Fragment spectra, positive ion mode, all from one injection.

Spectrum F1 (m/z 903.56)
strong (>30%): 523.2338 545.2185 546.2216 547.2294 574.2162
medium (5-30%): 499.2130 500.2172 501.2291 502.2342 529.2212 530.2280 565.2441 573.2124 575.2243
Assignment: Unassigned. Retention time: 8.5 min.

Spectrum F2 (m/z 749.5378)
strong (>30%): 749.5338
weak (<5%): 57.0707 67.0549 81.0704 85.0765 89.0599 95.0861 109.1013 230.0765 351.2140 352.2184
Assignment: Fragments with one fitting formula: 109.1013 C8H13+, 95.0861 C7H11+, 89.0599 C4H9O2+, 85.0765 C4H9N2+, 81.0704 C6H9+, 67.0549 C5H7+. Retention time: 8.5 min.

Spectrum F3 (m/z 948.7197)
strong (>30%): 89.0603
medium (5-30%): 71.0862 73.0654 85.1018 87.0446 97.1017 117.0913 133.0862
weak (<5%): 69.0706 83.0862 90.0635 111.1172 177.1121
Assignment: Fragments with one fitting formula: 117.0913 C6H13O2+, 97.1017 C7H13+, 89.0603 C4H9O2+, 87.0446 C4H7O2+, 85.1018 C6H13+, 73.0654 C4H9O+, 71.0862 C5H11+. Retention time: 8.6 min.

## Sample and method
Organism or sample type: Euphorbiaceae
Acquired on: Q-Exactive Plus
Study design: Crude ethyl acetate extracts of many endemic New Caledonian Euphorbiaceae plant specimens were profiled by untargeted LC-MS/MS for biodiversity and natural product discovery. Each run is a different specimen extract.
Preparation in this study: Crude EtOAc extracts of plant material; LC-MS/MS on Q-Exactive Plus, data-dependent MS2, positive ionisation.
Extract: ethyl acetate
Material: plant crude extract
Method: Q-Exactive Plus, ddMS2, positive mode
Setting: New Caledonia
Dataset: New Caledonian Euphorbiaceae part2
Accession: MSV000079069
